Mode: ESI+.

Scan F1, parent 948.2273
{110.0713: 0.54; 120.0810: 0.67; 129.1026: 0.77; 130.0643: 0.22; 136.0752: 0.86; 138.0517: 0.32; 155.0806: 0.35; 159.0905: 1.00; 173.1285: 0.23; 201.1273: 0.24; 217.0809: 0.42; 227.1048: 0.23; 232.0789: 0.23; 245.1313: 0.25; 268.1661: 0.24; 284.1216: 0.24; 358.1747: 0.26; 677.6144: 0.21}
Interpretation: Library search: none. No formula scored well. Fragments with one fitting formula: 129.1026 C6H13N2O+, 120.0810 C8H10N+. Often a marker: 120.0810 (phenylalanine immonium); isomers are possible. Retention 430 s.

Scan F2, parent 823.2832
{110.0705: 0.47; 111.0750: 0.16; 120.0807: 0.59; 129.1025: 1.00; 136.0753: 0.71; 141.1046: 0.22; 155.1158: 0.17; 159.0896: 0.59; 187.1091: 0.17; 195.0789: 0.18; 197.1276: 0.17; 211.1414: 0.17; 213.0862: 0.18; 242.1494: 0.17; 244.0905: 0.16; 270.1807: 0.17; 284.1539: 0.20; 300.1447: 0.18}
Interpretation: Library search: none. No formula scored well. Fragments with one fitting formula: 120.0807 C8H10N+. Often a marker: 120.0807 (phenylalanine immonium); isomers are possible. Retention 407 s.

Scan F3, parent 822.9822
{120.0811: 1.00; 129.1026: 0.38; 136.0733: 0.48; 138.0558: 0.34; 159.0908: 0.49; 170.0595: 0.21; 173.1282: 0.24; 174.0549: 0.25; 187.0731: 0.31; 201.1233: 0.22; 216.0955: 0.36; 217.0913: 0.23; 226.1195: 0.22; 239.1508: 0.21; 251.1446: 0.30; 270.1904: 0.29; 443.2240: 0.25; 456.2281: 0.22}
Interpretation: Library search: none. No formula scored well. Fragments with one fitting formula: 120.0811 C8H10N+. Often a marker: 120.0811 (phenylalanine immonium); isomers are possible. Retention 470 s.

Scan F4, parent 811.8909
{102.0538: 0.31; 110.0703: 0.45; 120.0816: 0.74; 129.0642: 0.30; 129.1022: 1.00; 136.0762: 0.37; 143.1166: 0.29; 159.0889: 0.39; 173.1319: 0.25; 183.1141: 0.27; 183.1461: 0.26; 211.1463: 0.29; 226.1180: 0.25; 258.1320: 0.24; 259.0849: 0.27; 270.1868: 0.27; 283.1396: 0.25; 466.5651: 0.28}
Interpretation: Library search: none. No formula scored well. Fragments with one fitting formula: 173.1319 C13H17+, 136.0762 C8H10NO+, 120.0816 C8H10N+, 102.0538 C4H8NO2+. Often a marker: 136.0762 (tyrosine immonium), 120.0816 (phenylalanine immonium); isomers are possible. Retention 432 s.

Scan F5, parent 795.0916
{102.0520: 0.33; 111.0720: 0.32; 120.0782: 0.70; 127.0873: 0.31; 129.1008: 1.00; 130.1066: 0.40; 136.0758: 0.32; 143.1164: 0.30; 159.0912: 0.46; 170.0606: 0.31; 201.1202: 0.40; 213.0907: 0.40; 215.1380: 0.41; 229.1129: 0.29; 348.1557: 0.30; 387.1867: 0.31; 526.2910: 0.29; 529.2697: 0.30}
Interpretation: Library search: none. No formula scored well. Fragments with one fitting formula: 127.0873 C6H11N2O+. Retention 481 s.

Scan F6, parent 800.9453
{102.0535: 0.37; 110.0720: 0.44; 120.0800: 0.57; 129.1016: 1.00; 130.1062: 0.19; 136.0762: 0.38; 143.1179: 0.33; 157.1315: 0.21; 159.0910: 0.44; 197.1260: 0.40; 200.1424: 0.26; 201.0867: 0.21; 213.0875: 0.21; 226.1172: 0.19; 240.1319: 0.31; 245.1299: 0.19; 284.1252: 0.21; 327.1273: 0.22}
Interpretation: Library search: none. No formula scored well. Fragments with one fitting formula: 136.0762 C8H10NO+, 102.0535 C4H8NO2+. Often a marker: 136.0762 (tyrosine immonium); isomers are possible. Retention 402 s.

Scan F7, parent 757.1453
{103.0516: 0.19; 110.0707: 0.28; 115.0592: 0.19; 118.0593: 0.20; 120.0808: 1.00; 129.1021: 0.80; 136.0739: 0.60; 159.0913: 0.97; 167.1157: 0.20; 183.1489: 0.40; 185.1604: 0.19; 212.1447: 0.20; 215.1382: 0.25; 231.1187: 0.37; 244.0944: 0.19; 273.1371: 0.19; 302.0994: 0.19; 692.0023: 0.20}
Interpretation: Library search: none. No formula scored well. Fragments with one fitting formula: 120.0808 C8H10N+. Often a marker: 120.0808 (phenylalanine immonium); isomers are possible. Retention 445 s.

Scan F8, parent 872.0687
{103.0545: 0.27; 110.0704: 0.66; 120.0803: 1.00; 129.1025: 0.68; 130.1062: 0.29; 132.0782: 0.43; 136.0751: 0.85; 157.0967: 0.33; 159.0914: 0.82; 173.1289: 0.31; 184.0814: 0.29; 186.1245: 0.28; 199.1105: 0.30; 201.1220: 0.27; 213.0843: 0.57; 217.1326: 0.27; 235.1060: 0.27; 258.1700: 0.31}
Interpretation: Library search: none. No formula scored well. Fragments with one fitting formula: 120.0803 C8H10N+, 103.0545 C8H7+. Often a marker: 120.0803 (phenylalanine immonium); isomers are possible. Retention 432 s.

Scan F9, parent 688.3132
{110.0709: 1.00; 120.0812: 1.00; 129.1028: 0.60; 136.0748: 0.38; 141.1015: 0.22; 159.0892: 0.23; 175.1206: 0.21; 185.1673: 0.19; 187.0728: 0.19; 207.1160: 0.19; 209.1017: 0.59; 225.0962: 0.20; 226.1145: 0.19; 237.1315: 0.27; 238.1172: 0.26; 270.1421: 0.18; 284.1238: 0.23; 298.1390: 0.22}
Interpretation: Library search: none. No formula scored well. Fragments with one fitting formula: 129.1028 C6H13N2O+, 120.0812 C8H10N+. Often a marker: 120.0812 (phenylalanine immonium); isomers are possible. Retention 410 s.

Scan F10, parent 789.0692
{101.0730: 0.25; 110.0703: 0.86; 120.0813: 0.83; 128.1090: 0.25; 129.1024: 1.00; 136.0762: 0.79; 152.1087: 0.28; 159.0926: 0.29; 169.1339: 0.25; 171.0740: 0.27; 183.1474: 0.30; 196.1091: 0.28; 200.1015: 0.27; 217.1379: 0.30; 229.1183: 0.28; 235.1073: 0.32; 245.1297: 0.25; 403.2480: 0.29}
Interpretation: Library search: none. No formula scored well. Fragments with one fitting formula: 136.0762 C8H10NO+, 120.0813 C8H10N+. Often a marker: 136.0762 (tyrosine immonium), 120.0813 (phenylalanine immonium); isomers are possible. Retention 423 s.

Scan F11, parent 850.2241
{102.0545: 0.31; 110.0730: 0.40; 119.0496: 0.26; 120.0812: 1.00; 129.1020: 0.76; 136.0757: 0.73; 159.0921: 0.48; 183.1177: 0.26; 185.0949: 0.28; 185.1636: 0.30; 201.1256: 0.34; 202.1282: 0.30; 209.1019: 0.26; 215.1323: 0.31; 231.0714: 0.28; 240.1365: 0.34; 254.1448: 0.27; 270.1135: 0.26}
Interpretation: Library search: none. No formula scored well. Fragments with one fitting formula: 120.0812 C8H10N+, 102.0545 C4H8NO2+. Often a marker: 120.0812 (phenylalanine immonium); isomers are possible. Retention 457 s.

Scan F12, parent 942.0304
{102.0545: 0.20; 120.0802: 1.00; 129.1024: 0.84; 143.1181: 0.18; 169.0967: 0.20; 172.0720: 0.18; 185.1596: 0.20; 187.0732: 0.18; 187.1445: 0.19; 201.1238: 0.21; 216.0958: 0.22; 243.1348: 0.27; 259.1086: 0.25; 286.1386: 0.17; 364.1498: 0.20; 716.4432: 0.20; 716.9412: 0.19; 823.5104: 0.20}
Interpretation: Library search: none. No formula scored well. Fragments with one fitting formula: 120.0802 C8H10N+, 102.0545 C4H8NO2+. Often a marker: 120.0802 (phenylalanine immonium); isomers are possible. Retention 403 s.

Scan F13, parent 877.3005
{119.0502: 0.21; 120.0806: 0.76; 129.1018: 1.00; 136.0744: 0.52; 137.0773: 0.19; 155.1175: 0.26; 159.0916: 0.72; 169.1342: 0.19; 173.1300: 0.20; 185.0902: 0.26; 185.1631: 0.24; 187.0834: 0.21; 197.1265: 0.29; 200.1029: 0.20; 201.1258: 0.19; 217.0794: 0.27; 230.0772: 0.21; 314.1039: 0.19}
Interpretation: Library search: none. No formula scored well. Fragments with one fitting formula: 169.1342 C9H17N2O+, 120.0806 C8H10N+. Often a marker: 120.0806 (phenylalanine immonium); isomers are possible. Retention 403 s.

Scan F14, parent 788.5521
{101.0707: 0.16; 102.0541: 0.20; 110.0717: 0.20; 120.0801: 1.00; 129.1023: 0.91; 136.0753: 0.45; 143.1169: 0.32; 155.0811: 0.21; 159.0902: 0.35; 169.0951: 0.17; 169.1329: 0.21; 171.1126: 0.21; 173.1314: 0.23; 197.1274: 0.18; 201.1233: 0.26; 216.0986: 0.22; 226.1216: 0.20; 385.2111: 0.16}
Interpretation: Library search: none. No formula scored well. Fragments with one fitting formula: 102.0541 C4H8NO2+, 101.0707 C4H9N2O+. Retention 404 s.

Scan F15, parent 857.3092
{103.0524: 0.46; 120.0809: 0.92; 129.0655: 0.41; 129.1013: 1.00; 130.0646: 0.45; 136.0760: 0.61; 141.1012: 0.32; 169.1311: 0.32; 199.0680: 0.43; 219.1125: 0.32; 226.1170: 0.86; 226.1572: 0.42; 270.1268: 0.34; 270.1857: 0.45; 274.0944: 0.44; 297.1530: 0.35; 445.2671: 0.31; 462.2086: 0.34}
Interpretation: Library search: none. No formula scored well. Fragments with one fitting formula: 136.0760 C8H10NO+, 130.0646 C9H8N+, 120.0809 C8H10N+. Often a marker: 136.0760 (tyrosine immonium), 130.0646 (indole methylene), 120.0809 (phenylalanine immonium); isomers are possible. Retention 470 s.

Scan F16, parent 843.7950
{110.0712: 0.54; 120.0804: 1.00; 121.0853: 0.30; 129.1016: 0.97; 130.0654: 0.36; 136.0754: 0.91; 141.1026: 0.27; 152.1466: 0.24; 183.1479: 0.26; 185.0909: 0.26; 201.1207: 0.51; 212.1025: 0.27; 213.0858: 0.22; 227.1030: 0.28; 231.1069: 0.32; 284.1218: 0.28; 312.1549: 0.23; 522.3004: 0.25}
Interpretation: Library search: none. No formula scored well. Fragments with one fitting formula: 130.0654 C9H8N+, 120.0804 C8H10N+. Often a marker: 130.0654 (indole methylene), 120.0804 (phenylalanine immonium); isomers are possible. Retention 433 s.

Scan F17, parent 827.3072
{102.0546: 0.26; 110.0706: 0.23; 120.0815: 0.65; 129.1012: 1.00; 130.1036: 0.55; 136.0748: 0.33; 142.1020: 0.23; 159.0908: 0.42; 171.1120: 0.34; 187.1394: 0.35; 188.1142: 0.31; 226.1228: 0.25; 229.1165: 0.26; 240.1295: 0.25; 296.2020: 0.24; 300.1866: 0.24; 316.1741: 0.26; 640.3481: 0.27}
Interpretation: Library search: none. No formula scored well. Fragments with one fitting formula: 120.0815 C8H10N+, 102.0546 C4H8NO2+. Often a marker: 120.0815 (phenylalanine immonium); isomers are possible. Retention 469 s.

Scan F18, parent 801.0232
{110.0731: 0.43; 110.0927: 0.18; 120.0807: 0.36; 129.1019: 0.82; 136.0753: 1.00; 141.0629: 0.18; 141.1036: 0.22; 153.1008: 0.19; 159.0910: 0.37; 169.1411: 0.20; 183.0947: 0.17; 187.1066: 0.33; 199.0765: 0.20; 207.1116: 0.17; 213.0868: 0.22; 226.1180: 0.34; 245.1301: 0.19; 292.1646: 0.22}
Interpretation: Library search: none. No formula scored well. Fragments with one fitting formula: 159.0910 C10H11N2+, 120.0807 C8H10N+. Often a marker: 159.0910 (tryptophan immonium), 120.0807 (phenylalanine immonium); isomers are possible. Retention 446 s.

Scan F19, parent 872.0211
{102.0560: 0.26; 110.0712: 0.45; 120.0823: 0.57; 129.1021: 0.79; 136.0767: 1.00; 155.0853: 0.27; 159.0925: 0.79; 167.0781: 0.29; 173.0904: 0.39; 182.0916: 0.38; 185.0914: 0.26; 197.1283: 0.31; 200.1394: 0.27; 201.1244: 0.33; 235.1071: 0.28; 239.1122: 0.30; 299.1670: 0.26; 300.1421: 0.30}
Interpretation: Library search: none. No formula scored well. Fragments with one fitting formula: 155.0853 C12H11+, 102.0560 C4H8NO2+. Retention 456 s.

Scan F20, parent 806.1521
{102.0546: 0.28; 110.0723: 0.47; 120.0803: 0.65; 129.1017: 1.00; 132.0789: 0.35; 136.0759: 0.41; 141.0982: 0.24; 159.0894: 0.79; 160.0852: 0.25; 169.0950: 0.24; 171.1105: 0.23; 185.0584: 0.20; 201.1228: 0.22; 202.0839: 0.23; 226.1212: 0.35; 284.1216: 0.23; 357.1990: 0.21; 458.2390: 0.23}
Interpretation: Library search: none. No formula scored well. Fragments with one fitting formula: 120.0803 C8H10N+, 102.0546 C4H8NO2+. Often a marker: 120.0803 (phenylalanine immonium); isomers are possible. Retention 434 s.

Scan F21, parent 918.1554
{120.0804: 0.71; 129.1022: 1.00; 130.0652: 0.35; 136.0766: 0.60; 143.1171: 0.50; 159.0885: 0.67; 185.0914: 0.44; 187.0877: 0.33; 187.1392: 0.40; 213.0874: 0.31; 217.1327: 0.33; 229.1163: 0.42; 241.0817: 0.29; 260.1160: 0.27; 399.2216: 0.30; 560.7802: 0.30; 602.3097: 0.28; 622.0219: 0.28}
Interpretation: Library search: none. No formula scored well. Fragments with one fitting formula: 130.0652 C9H8N+, 120.0804 C8H10N+. Often a marker: 130.0652 (indole methylene), 120.0804 (phenylalanine immonium); isomers are possible. Retention 435 s.

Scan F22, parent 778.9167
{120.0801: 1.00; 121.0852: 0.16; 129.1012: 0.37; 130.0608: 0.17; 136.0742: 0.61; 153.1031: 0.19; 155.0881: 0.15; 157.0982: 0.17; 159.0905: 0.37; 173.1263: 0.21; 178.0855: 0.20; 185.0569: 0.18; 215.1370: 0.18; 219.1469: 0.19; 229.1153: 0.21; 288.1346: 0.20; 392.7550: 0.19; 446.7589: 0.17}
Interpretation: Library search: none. No formula scored well. Fragments with one fitting formula: 153.1031 C8H13N2O+, 120.0801 C8H10N+. Often a marker: 120.0801 (phenylalanine immonium); isomers are possible. Retention 422 s.

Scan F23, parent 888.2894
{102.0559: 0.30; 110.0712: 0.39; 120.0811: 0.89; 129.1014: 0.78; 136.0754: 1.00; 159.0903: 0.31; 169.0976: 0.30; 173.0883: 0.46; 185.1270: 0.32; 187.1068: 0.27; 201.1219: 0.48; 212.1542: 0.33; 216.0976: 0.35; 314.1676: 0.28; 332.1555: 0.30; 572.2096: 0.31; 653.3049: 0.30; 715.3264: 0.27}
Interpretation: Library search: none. No formula scored well. Fragments with one fitting formula: 120.0811 C8H10N+, 102.0559 C4H8NO2+. Often a marker: 120.0811 (phenylalanine immonium); isomers are possible. Retention 455 s.

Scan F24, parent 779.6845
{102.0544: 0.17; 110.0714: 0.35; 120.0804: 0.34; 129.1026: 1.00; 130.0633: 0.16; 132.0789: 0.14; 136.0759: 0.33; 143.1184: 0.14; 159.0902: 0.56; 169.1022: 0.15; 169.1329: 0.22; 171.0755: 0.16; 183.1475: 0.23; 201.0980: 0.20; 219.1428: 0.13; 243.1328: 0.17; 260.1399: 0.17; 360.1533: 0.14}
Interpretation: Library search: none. No formula scored well. Fragments with one fitting formula: 143.1184 C7H15N2O+, 129.1026 C6H13N2O+, 120.0804 C8H10N+, 102.0544 C4H8NO2+. Often a marker: 120.0804 (phenylalanine immonium); isomers are possible. Retention 409 s.

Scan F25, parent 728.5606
{100.0763: 0.14 "C5H10NO+"; 109.1009: 0.15 "C8H13+"; 133.0997: 0.13 "C10H13+"; 167.1775: 0.19 "C12H23+"; 184.0731: 0.22 "C5H15NO4P+"; 185.0516: 0.13; 263.2413: 0.19; 294.3196: 0.13; 337.2738: 1.00 "C21H37O3+"; 338.1736: 0.13; 338.2780: 0.31; 339.2889: 0.47 "C21H39O3+"; 390.2769: 0.18; 392.2915: 0.30; 393.2974: 0.17 "C24H41O4+"; 544.7607: 0.15; 569.5277: 0.13 "C39H69O2+"; 587.5372: 0.26 "C39H71O3+"}
Interpretation: Best ion formula, uncertain: C41H79NO7P+. Class: Glycerophospholipids. Retention 694 s.

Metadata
Source: Homo sapiens
MS platform: maXis
Study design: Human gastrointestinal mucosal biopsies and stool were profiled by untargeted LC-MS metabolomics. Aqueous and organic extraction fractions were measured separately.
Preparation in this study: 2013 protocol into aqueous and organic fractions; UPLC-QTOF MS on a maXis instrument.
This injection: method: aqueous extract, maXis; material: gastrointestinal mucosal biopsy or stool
Data set: Human dataset
